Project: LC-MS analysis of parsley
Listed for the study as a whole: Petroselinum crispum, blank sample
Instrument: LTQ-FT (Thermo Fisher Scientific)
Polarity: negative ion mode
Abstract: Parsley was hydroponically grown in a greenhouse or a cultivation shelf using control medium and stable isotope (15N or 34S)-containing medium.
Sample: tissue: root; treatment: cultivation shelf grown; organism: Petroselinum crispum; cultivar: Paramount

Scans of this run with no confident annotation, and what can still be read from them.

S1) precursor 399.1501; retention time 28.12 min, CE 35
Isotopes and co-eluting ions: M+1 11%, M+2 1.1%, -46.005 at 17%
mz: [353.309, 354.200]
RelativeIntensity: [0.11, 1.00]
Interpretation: Tentative composition C15H27O12-. This scan alone may not settle the call. Much of the strong signal is not assigned to this ion.

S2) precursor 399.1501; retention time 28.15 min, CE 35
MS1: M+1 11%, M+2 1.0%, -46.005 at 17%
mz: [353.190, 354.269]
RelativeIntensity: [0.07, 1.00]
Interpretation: Tentative composition C15H27O12-. This scan alone may not settle the call. Much of the strong signal is not assigned to this ion.

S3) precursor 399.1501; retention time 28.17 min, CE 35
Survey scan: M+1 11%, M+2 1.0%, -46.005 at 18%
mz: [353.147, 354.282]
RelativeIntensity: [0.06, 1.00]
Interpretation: Tentative composition C15H27O12-. Much of the strong signal is not assigned to this ion.

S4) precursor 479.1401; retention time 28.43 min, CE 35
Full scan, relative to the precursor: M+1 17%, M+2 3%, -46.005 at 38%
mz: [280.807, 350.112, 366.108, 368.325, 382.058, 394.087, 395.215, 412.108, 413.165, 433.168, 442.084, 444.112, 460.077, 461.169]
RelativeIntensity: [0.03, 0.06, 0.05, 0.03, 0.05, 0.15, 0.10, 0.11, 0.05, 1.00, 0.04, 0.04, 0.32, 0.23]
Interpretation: Tentative composition C19H27O14-. Another ion of the same compound would help confirm this. Much of the strong signal is not assigned to this ion.

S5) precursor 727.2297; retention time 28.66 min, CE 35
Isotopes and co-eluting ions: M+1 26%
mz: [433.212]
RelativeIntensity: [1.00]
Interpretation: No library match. Ranked ion formulas (unconfirmed): C23H44N4O20P- (85% of fragment height).

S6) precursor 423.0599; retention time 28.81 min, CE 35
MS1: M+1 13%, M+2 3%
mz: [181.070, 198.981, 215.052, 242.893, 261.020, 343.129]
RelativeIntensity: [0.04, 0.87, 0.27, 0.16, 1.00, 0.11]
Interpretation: Composition C15H19O12S-; not identified further. This scan alone may not settle the call. Much of the strong signal is not assigned to this ion.

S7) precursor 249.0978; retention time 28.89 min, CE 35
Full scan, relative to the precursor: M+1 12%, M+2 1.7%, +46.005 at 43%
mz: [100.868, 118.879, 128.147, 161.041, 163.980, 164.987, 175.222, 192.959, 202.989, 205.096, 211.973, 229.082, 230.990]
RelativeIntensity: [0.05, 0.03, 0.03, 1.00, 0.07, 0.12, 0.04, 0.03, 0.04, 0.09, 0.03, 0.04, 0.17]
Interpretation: Tentative composition C10H17O7-. Another ion of the same compound would help confirm this. Much of the strong signal is not assigned to this ion.

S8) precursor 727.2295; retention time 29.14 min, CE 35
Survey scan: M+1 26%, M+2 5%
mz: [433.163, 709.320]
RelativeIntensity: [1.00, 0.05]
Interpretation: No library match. Ranked ion formulas (unconfirmed): C33H45O14P2- (79% of fragment height).
